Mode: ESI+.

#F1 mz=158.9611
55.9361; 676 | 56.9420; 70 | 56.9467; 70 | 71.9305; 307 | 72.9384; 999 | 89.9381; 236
Likely inorganic or metal-containing ion. (p = 0.80). Elutes at 20.2 min.

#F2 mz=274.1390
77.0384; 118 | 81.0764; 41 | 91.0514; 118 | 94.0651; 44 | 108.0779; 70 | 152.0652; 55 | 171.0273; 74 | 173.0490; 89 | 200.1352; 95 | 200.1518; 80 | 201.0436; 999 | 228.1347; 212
Neutral losses: CH2O2 to 228.1347. Fragments with one fitting formula: 77.0384 C6H5+. Elutes at 20.2 min.

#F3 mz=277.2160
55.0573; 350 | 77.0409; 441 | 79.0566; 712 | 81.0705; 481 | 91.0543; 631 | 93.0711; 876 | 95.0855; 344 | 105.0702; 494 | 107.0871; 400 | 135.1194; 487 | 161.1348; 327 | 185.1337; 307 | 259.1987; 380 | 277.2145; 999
The ion is C18H29O2+. Some main peaks are unassigned, so the spectrum may be mixed. Elutes at 20.2 min.

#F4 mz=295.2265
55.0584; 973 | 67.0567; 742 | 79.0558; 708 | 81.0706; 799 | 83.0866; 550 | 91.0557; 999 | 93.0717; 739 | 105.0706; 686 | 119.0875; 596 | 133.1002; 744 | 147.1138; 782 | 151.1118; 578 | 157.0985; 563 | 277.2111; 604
The ion is C18H31O3+. Some main peaks are unassigned, so the spectrum may be mixed. Elutes at 20.2 min.

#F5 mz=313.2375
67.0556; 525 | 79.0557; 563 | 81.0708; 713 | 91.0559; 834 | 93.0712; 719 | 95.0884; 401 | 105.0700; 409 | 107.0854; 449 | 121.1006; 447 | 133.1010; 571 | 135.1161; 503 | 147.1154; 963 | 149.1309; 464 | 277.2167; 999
The ion is C18H33O4+. Elutes at 20.2 min.

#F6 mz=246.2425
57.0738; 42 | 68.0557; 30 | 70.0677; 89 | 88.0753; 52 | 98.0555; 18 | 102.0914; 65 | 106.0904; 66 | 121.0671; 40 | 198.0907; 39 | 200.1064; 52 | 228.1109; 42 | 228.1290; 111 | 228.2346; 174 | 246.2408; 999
C14H32NO2+; most likely C14H31NO2 as [M+H]+. No structure assigned. Elutes at 20.2 min.

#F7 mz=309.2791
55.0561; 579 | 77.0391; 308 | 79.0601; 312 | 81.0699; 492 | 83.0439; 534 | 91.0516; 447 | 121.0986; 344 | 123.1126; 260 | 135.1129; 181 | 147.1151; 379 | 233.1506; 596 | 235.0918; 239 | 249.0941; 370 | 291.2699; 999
The ion is C20H37O2+. Some main peaks are unassigned, so the spectrum may be mixed. Elutes at 20.2 min.

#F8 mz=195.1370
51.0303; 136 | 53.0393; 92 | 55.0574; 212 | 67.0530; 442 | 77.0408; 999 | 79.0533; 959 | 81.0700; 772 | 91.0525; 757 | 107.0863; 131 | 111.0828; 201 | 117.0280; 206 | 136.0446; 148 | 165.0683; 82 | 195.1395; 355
Best ion formula, uncertain: C12H19O2+. This scan alone may not settle the call. Elutes at 20.2 min.

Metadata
Source given for the study: vinegar
Mass spectrometer: Agilent 5977B,  TripleTOF5600
This injection: material: commercial vinegar
Data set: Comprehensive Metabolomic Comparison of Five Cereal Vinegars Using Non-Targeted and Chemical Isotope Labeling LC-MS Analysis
Keywords: GC-MS, LC-MS
Repository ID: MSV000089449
